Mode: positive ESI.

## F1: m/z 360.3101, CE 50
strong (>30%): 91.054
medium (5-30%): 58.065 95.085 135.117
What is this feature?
Ion formula probably C20H42NO4+. RT 0.8 min.
Assigned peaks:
58.065: C3H8N+
91.054: C7H7+
95.085: C7H11+
135.117: C10H15+

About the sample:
Acquired on: Thermo Orbitrap Exploris 240
Sample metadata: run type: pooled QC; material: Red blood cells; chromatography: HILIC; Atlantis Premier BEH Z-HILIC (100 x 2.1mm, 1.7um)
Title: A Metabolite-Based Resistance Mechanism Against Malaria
